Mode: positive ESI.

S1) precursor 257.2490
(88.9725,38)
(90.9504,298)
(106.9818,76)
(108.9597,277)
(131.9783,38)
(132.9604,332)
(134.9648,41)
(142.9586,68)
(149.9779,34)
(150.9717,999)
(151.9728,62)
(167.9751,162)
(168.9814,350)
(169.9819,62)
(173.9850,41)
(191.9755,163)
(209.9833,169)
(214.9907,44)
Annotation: Likely inorganic or metal-containing ion. Elutes at 0.2 min.

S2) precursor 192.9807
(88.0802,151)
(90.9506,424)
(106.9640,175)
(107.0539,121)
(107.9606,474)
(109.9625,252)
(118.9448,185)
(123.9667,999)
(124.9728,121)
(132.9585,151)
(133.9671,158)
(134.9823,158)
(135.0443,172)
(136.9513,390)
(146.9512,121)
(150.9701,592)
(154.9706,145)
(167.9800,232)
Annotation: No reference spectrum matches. Formula: undetermined. Losses from the precursor: C2H2O to 150.9701, C2H4O2 to 132.9585. Elutes at 0.6 min.

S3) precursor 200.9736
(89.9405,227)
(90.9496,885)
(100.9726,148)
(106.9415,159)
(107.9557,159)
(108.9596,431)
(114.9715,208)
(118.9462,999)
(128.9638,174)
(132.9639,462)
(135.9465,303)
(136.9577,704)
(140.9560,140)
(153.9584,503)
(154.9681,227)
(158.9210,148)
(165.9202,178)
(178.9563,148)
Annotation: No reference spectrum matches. Formula: undetermined. Losses from the precursor: CH2O2 to 154.9681, CH2O2 + H2O to 136.9577. Elutes at 1.2 min.

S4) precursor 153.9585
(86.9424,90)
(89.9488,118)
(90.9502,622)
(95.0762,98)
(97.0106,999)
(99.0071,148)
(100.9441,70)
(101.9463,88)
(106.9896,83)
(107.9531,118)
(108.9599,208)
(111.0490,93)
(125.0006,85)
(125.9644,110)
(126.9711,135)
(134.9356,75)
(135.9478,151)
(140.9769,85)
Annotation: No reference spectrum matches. Formula: undetermined. Losses from the precursor: H2O to 135.9478, CO to 125.9644, CH2O2 to 107.9531. Elutes at 2.1 min.

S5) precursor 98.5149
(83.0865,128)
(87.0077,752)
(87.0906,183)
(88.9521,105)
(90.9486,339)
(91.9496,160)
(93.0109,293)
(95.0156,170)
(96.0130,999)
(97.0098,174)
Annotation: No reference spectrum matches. Formula: undetermined. Elutes at 2.3 min.

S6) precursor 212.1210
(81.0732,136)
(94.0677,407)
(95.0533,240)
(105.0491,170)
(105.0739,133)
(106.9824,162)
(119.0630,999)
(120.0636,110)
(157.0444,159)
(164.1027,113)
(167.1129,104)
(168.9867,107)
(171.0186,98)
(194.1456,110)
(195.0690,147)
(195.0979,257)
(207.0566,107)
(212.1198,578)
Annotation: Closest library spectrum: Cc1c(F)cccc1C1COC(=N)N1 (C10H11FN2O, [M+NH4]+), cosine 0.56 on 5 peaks; too weak to name it. Formula: undetermined. Elutes at 2.4 min.

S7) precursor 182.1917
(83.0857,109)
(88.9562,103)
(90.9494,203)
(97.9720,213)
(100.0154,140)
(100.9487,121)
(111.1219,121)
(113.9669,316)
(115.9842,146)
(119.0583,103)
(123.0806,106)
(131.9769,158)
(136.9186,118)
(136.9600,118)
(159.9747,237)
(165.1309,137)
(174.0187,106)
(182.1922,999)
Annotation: Ion formula probably C12H24N+. The call may need more than this one scan. Much of the strong signal is not assigned to this ion. Elutes at 2.4 min.

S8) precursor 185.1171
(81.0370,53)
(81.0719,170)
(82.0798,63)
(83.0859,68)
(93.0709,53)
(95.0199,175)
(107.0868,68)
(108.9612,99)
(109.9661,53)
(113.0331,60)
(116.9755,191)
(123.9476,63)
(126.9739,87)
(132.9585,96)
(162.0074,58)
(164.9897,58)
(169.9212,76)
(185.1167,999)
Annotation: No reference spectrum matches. Formula: undetermined. Elutes at 2.4 min.

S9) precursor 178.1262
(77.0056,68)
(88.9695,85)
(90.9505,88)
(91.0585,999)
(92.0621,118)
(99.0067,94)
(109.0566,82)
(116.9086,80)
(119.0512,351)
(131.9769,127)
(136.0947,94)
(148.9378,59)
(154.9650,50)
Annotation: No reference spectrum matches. Tentative formulas, best first: C8H20NOS+ (46% of fragment height). Elutes at 3.0 min.

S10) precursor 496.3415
(86.0988,999)
(86.1192,162)
(98.9894,230)
(104.1090,667) C5H14NO+
(105.1091,137)
(125.0009,792) C2H6O4P+
(133.0690,117)
(143.0098,172) C2H8O5P+
(184.0760,841) C12H10NO+
(185.0773,162)
(244.9563,95)
(264.1714,92) C12H27NO3P+
(265.1253,100)
(269.9640,90)
(313.2801,117)
(349.3388,90)
(479.3434,90)
(496.3428,707) precursor
Annotation: The ion is C24H51NO7P+. Likely class: Glycerophospholipids. Elutes at 3.0 min.

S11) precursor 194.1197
(79.0552,155) C6H7+
(93.0698,109) C7H9+
(94.9035,76)
(95.0481,148) C6H7O+
(105.0745,109)
(107.0510,999) C7H7O+
(107.9611,178)
(109.9580,112)
(119.0879,99)
(123.9669,102)
(133.9594,105)
(135.0460,402) C8H7O2+
(136.0496,129)
(149.9779,109)
(169.9507,148)
(171.9656,96)
(177.0778,105)
(178.9936,125)
Annotation: Ion formula probably C11H16NO2+. Elutes at 3.1 min.

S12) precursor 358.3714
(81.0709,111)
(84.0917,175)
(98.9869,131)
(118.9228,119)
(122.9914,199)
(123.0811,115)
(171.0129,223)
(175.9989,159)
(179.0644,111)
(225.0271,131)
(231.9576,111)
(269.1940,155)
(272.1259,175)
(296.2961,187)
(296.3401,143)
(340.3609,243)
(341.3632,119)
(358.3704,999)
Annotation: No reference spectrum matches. Formula: undetermined. Losses from the precursor: H2O to 340.3609. Elutes at 3.2 min.

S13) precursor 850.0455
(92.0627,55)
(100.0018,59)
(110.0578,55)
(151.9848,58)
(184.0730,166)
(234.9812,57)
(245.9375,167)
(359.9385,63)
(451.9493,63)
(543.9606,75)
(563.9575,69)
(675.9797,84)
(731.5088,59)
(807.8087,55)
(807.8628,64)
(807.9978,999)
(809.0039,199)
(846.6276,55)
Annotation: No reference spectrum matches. Formula: undetermined. Losses from the precursor: C3H6 to 807.9978. Elutes at 3.3 min.

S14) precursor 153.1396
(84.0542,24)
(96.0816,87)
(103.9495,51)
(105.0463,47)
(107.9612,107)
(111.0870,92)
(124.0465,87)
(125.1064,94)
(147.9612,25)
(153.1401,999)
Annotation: The ion is C9H17N2+. Elutes at 3.4 min.

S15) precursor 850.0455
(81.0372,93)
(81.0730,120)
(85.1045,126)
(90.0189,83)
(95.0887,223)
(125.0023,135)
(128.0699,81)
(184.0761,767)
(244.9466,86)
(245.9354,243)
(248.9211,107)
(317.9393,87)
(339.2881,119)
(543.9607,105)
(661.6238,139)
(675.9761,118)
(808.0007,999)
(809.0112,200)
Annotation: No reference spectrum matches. Formula: undetermined. Losses from the precursor: C3H6 to 808.0007. Elutes at 4.6 min.

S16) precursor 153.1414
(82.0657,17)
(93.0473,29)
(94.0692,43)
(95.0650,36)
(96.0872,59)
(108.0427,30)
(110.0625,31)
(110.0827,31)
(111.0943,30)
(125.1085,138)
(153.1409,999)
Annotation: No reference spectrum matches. Formula: undetermined. Losses from the precursor: C3H6 to 111.0943, C3H9N to 94.0692. Elutes at 5.5 min.

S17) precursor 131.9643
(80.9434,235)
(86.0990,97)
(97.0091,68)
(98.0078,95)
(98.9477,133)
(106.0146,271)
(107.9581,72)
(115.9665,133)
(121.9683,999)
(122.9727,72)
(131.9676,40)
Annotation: Likely inorganic or metal-containing ion. A better scan would help confirm this. Elutes at 5.8 min.

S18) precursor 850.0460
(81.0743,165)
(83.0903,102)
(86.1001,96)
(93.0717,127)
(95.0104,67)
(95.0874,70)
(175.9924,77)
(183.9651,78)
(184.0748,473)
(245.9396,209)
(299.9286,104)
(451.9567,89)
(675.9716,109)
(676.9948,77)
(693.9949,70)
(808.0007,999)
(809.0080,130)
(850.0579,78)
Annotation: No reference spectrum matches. Formula: undetermined. Losses from the precursor: C3H6 to 808.0007. Elutes at 5.8 min.

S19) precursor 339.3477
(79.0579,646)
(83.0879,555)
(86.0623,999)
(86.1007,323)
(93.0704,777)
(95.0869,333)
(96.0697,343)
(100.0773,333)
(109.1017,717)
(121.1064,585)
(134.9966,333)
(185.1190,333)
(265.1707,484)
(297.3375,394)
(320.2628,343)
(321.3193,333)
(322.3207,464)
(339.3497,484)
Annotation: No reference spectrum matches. Formula: undetermined. Losses from the precursor: NH3 to 322.3207, C2H2O to 297.3375. Elutes at 6.8 min.

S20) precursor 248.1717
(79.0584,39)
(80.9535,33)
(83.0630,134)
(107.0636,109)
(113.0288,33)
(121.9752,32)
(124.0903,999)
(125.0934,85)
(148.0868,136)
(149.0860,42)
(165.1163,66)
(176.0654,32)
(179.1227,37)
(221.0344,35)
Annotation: Ion formula probably C12H19N6+. What was isolated is the M+1 isotope of that ion. Elutes at 6.9 min.

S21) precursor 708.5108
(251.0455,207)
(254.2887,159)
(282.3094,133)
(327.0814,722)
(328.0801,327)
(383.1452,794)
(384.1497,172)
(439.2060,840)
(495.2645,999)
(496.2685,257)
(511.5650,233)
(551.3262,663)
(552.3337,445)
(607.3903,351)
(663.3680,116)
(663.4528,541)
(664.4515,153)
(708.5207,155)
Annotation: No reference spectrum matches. Formula: undetermined. Losses from the precursor: C2H7N to 663.4528. Elutes at 7.2 min.

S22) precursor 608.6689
(114.1258,75)
(122.0724,80)
(208.1077,72)
(254.2830,79) C17H36N+
(268.3020,139) C18H38N+
(282.2622,84)
(282.3151,999) C19H40N+
(283.2866,79)
(283.3199,250)
(284.3244,89)
(341.2015,91)
(355.3584,89)
(481.3335,89)
(520.5839,272) C36H74N+
(521.5884,116)
(538.5892,80) C36H76NO+
(605.4166,135)
(608.6711,279) precursor
Annotation: The ion is C41H86NO+. A better scan would help confirm this. Elutes at 7.4 min.

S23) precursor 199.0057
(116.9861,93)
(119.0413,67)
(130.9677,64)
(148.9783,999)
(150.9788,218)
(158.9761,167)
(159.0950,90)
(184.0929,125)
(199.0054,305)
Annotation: Likely inorganic or metal-containing ion. Elutes at 8.6 min.

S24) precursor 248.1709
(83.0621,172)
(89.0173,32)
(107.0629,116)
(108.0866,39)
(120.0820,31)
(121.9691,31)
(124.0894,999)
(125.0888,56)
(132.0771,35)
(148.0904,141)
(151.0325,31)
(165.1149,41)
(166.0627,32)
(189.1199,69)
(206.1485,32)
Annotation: Ion formula probably C12H19N6+. What was isolated is the M+1 isotope of that ion. Elutes at 8.6 min.

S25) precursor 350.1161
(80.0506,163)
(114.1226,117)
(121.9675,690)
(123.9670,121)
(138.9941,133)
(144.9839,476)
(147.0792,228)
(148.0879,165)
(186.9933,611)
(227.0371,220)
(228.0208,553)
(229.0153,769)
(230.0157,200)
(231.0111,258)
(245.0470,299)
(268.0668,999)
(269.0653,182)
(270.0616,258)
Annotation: Likely metal adduct ion. Elutes at 8.7 min.

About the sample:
Listed for the study as a whole: Mus musculus, Leishmania major
Acquired on: maXis
Study: Molecular changes associated with cutaneous leishmaniasis
Tags: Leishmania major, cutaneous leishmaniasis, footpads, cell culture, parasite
